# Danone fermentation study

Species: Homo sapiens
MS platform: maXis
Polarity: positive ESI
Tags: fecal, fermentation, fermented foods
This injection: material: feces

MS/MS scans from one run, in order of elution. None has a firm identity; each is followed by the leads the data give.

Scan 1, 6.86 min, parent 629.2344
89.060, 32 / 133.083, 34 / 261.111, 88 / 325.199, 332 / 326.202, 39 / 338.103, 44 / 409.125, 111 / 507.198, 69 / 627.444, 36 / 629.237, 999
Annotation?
Formula candidates: C31H37N2O12+, score 0.09. Low-mass fragments fit 89.060 C4H9O2+.

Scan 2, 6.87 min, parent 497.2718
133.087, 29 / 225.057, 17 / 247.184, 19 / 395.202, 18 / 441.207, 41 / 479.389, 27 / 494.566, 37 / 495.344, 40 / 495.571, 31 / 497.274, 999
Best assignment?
Losses from the precursor: C4H8 to 441.207.

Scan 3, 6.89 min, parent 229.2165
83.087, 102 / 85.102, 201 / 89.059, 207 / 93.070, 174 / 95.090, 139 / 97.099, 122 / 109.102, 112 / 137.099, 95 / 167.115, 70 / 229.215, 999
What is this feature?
Ion formula C14H29O2+; adduct and structure open.

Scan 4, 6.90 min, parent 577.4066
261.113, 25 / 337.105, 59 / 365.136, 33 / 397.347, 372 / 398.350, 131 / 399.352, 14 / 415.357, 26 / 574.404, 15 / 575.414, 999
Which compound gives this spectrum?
Ion formula probably C34H57O7+. A better scan would help confirm this. Some main peaks are unassigned, so the spectrum may be mixed.

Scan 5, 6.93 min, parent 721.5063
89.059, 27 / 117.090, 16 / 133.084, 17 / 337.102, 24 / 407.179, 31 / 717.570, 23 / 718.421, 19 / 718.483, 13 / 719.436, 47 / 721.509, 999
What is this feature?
Ion formula probably C36H74NaO12+. Another ion of the same compound would help confirm this.

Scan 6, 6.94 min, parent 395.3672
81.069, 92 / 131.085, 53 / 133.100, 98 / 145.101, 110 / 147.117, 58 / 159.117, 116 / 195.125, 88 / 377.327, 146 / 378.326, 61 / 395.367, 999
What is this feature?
Ion formula probably C29H47+. A better scan would help confirm this.
Peaks:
  81.069: C6H9+
  131.085: C10H11+
  133.100: C10H13+
  145.101: C11H13+
  147.117: C11H15+
  159.117: C12H15+
  395.367: C29H47+ (precursor)

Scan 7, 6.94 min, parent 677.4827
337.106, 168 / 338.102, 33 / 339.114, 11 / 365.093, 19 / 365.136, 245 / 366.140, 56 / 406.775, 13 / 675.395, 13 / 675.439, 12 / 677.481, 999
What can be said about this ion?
Ion formula probably C34H70NaO11+. Another ion of the same compound would help confirm this.

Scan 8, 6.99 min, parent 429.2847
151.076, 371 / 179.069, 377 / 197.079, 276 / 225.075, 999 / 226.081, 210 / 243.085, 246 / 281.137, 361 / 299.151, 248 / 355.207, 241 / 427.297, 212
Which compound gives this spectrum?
Ion formula C23H41O7+; adduct and structure open. A better scan would help confirm this.

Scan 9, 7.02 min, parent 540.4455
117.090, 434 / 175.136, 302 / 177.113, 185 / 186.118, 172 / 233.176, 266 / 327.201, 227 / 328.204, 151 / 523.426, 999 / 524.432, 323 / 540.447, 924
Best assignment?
Ion formula probably C28H62NO8+. A better scan would help confirm this.

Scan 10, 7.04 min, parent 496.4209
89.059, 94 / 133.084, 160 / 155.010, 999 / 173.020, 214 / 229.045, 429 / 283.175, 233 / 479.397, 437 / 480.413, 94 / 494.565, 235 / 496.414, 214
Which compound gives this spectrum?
Likely formula C26H54O7 ([M+NH4]+, ion C26H58NO7+). Some main peaks are unassigned, so the spectrum may be mixed.

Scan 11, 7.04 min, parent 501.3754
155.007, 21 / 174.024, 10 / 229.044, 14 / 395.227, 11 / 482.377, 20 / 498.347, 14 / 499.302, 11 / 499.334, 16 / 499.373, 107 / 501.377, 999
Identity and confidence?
Ion formula probably C26H54NaO7+. Another ion of the same compound would help confirm this.

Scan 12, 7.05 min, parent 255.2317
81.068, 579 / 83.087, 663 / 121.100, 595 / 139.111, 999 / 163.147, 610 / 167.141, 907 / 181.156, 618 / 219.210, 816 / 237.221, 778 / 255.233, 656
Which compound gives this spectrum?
Losses from the precursor: H2O to 237.221, 2 H2O to 219.210.

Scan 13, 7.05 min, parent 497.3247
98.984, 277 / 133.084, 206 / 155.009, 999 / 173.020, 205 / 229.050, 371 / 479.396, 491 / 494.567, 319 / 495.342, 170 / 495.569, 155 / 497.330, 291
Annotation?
Tentatively the lipid LPG O-18:1 (C24H49O8P, [M+H]+).

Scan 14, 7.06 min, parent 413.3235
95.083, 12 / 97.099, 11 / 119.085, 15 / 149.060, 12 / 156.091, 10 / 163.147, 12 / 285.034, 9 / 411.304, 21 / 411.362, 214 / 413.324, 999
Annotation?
Low-mass fragments fit 163.147 C12H19+, 119.085 C9H11+.

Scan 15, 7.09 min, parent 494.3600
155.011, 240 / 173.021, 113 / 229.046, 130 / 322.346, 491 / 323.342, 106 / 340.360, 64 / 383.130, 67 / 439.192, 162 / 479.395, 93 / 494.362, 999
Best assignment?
Tentatively the lipid LPE O-20:1 (C25H52NO6P, [M+H]+).

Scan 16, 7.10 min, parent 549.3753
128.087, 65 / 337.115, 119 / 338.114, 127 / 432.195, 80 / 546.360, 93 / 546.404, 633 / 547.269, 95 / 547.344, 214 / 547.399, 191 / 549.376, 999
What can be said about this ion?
Ion formula probably C32H53O7+. A better scan would help confirm this.

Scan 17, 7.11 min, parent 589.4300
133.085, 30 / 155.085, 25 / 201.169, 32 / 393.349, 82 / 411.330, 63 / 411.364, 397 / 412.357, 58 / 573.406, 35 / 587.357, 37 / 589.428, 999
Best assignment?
Ion formula probably C30H62NaO9+. Another ion of the same compound would help confirm this.

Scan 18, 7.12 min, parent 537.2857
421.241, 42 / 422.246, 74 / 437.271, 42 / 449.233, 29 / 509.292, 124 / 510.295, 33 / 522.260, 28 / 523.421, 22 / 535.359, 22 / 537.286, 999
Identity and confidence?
Likely formula C33H36N4O3 ([M+H]+, ion C33H37N4O3+).
Peaks:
  421.241: C30H31NO+•
  422.246: C30H32NO+
  449.233: C29H29N4O+ (loss of C4H8O2)
  509.292: C32H37N4O2+ (loss of CO)
  522.260: C32H34N4O3+•
  537.286: C33H37N4O3+ (precursor)

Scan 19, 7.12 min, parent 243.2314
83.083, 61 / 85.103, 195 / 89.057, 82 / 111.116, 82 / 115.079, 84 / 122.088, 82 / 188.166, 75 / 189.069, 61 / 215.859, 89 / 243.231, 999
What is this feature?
Likely formula C15H30O2 ([M+H]+, ion C15H31O2+).

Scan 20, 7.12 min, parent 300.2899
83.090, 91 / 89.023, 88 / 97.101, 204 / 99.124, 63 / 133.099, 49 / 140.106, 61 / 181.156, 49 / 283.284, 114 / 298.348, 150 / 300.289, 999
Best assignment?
Likely formula C18H37NO2 ([M+H]+, ion C18H38NO2+).

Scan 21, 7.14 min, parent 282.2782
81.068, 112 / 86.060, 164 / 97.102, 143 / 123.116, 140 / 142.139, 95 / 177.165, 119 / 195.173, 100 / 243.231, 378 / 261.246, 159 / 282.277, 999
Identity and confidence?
Ion formula C18H36NO+; adduct and structure open. A better scan would help confirm this.

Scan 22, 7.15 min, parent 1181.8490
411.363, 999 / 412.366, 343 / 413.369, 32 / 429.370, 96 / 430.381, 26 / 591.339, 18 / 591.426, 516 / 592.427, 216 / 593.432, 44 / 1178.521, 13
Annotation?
Ion formula C70H117O14+; adduct and structure open. Some main peaks are unassigned, so the spectrum may be mixed.

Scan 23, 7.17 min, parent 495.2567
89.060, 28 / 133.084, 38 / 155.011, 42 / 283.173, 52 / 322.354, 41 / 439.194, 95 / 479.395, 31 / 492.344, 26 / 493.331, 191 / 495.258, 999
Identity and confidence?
Losses from the precursor: C4H8 to 439.194. Low-mass fragments fit 89.060 C4H9O2+.

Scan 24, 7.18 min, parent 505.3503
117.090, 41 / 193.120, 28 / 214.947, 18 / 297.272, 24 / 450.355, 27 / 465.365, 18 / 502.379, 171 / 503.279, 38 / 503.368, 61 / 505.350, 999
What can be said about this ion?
Ion formula probably C30H49O6+. A better scan would help confirm this.

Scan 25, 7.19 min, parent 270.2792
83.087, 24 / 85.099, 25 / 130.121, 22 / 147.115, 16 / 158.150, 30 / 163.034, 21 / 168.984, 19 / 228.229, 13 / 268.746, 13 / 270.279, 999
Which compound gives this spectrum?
Ion formula probably C17H36NO+.

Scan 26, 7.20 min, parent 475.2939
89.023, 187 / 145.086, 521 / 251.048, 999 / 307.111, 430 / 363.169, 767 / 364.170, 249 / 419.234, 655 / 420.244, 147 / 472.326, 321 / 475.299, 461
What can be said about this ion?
Ion formula probably C28H40N2NaO3+.

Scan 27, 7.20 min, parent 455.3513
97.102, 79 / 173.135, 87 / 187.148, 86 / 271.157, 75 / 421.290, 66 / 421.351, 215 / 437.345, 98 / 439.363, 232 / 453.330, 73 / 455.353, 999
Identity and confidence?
Ion formula C30H47O3+; adduct and structure open.

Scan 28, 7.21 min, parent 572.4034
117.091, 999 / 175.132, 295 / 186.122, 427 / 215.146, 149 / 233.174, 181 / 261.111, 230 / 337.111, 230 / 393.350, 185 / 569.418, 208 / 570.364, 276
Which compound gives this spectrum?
Low-mass fragments fit 117.091 C6H13O2+.

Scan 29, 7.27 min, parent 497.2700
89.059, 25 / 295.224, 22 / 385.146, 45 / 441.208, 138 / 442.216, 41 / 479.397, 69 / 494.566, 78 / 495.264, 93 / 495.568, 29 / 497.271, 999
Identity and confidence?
Ion formula probably C28H42NaO4S+.

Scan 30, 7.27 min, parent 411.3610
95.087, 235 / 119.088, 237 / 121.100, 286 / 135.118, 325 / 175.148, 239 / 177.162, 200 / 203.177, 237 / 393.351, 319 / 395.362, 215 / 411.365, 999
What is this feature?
Losses from the precursor: H2O to 393.351.

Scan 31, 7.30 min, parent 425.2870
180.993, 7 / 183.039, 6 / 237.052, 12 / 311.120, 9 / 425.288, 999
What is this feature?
Ion formula probably C22H42NaO6+. A better scan would help confirm this.

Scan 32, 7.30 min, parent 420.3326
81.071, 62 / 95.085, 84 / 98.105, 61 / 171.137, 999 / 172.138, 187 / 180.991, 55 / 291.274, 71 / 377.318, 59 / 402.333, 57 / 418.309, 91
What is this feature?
[M+NH4]+ of C22H42O6; a weak lead is Triethylene glycol bis(2-ethylhexanoate), CCCCC(CC)C(=O)OCCOCCOCCOC(=O)C(CC)CCCC or something close to it.
Peaks:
  81.071: C6H9+
  95.085: C7H11+
  171.137: C10H19O2+
Possible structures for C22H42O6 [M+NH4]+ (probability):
  Triethylene glycol bis(2-ethylhexanoate), CCCCC(CC)C(=O)OCCOCCOCCOC(=O)C(CC)CCCC (10%)
  something else (90%)

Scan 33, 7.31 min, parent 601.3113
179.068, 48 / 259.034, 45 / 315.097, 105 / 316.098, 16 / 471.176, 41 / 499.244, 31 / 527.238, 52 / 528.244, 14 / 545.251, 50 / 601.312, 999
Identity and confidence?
Likely formula C28H51O10P ([M+Na]+, ion C28H51NaO10P+).
Peaks:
  179.068: C8H12NaO3+
  259.034: C8H13NaO6P+
  471.176: C20H33NaO9P+
  527.238: C24H41NaO9P+ (loss of C4H10O)
  601.312: C28H51NaO10P+ (precursor)

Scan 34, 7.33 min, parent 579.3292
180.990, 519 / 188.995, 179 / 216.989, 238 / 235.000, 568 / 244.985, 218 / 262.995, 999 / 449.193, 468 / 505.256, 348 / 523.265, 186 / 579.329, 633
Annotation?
Ion formula probably C28H52O10P+.
Peaks:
  180.990: C4H6O6P+
  188.995: C6H6O5P+
  216.989: C7H6O6P+
  235.000: C7H8O7P+
  244.985: C8H6O7P+
  262.995: C8H8O8P+
  449.193: C20H34O9P+
  505.256: C24H42O9P+ (loss of C4H10O)
  523.265: C24H44O10P+ (loss of C4H8)
  579.329: C28H52O10P+ (precursor)
